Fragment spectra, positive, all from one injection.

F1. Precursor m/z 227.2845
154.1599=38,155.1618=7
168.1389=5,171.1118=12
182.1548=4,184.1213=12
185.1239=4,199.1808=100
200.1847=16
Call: Unassigned. RT = 345 s

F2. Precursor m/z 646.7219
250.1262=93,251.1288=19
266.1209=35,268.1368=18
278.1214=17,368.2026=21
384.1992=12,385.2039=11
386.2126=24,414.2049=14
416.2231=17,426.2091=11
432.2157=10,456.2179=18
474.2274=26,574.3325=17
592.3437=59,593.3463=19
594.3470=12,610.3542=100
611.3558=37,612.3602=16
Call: Unassigned. RT = 873 s

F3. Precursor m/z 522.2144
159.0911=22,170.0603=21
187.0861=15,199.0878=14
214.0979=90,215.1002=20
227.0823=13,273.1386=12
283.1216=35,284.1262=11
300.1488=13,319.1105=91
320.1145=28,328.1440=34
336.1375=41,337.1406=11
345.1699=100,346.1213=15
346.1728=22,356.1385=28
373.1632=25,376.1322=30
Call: Likely CSCCC(NC(=O)C(Cc1c[nH]c2ccccc12)NC(=O)C(N)Cc1c[nH]c2ccccc12)C(=O)O or a close isomer (C27H31N5O4S, [M+H]+). Likely class: Polypeptides. RT = 351 s.
Ranked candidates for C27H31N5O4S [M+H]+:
- 76% CSCCC(NC(=O)C(Cc1c[nH]c2ccccc12)NC(=O)C(N)Cc1c[nH]c2ccccc12)C(=O)O
- 24% other
Annotated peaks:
- 159.0911 C10H11N2+
- 187.0861 C11H11N2O+
- 199.0878 C12H11N2O+
- 345.1699 C21H21N4O+

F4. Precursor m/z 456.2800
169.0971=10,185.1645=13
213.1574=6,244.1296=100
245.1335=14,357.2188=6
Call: Tentative composition C21H38N5O6+. This spectrum alone may not be enough to confirm it. RT = 149 s.
Annotated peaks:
- 169.0971 C8H13N2O2+
- 185.1645 C10H21N2O+
- 244.1296 C10H18N3O4+

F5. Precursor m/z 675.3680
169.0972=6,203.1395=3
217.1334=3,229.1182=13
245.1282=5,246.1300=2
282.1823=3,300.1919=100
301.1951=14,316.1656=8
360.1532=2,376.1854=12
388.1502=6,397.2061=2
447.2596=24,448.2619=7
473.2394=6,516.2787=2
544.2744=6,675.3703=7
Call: Tentative formulas, best first: C32H55N2O13+ (97% of fragment height). RT = 373 s

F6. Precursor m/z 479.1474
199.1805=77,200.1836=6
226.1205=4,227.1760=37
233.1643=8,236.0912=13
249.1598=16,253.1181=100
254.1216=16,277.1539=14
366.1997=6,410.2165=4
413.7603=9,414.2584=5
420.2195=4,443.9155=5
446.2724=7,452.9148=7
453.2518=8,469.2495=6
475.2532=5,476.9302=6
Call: Tentative formulas, best first: C18H27N2O13+ (59% of fragment height). RT = 209 s

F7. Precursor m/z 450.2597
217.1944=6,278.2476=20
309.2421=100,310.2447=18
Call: A weak lead: LPE 16:2, C21H40NO7P, [M+H]+. RT = 660 s.
Annotated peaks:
- 217.1944 C16H25+
- 278.2476 C18H32NO+
- 309.2421 C19H33O3+

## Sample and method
Source: Sorangium cellulosum
Instrument: maXis 4G
Study design: Method development for SPL-MS2, a data acquisition approach for LC-MS2 of myxobacterial extracts, compared with standard auto-MS2. Two Sorangium cellulosum strains were grown in several media, and extracts pooled from three biological replicates were measured in technical triplicate, together with medium blanks.
Preparation in this study: Culture extracts (pools of three biological replicates) and medium blank extracts; LC-MS on maXis 4G qTOF, auto-MS2 versus SPL-MS2 acquisition.
This injection: medium: A medium; method: SPL-MS2; strain: So ceGT47; extract: culture extract
Project: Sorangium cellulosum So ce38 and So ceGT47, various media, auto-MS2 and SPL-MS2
